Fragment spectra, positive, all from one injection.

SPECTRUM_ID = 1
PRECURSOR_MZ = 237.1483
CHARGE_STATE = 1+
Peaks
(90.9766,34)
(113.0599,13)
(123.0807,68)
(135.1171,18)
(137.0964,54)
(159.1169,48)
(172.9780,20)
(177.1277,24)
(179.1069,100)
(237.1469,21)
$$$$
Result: Likely formula C14H20O3 ([M+H]+, ion C14H21O3+). Retention time: 3.7 min.
Possible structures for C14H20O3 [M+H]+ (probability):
  CC(=O)C=C(C)C12OOC(C=C1C)CC2(C)C (47%)
  CC(=O)C=C(C)C12OC1(C)C1OC1CC2(C)C (12%)
  4-[5-(4-oxopentan-2-yl)furan-2-yl]pentan-2-one, CC(=O)CC(C)c1ccc(C(C)CC(C)=O)o1 (10%)
  other (31%)
Annotated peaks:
  113.0599: C6H9O2+ (loss of C8H12O)
  123.0807: C8H11O+ (loss of C6H10O2)
  135.1171: C10H15+ (loss of C4H6O3)
  137.0964: C9H13O+ (loss of C5H8O2)
  159.1169: C12H15+ (loss of C2H6O3)
  177.1277: C12H17O+ (loss of C2H4O2)
  179.1069: C11H15O2+ (loss of C3H6O)
  237.1469: C14H21O3+ (precursor)

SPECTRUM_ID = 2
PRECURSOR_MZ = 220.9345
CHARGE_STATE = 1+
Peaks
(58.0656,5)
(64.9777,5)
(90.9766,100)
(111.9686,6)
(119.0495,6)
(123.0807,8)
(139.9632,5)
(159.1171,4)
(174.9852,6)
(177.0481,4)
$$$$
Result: Likely inorganic or metal-containing ion. Retention time: 3.7 min.

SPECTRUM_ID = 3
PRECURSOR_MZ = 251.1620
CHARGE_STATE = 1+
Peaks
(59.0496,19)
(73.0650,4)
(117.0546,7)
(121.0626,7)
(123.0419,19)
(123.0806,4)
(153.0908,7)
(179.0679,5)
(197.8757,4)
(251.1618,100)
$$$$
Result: Ion formula probably C13H24NaO3+. Retention time: 3.7 min.
Possible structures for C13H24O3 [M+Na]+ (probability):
  2,2-diethoxynon-4-yn-3-ol, CCCCC#CC(O)C(C)(OCC)OCC (12%)
  CC1CCC(C(C)C)C2(C1)OCC(CO)O2 (4%)
  other (84%)
Annotated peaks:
  59.0496: C3H7O+ (loss of C10H17NaO2)
  73.0650: C4H9O+ (loss of C9H15NaO2)
  117.0546: C5H9O3+ (loss of C8H15Na)
  121.0626: C6H10NaO+ (loss of C7H14O2)
  123.0419: C5H8NaO2+ (loss of C8H16O)
  123.0806: C8H11O+ (loss of C5H13NaO2)
  153.0908: C9H13O2+ (loss of C4H11NaO)
  179.0679: C8H12NaO3+ (loss of C5H12)
  251.1618: C13H24NaO3+ (precursor)

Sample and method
Sample: blank injection
MassIVE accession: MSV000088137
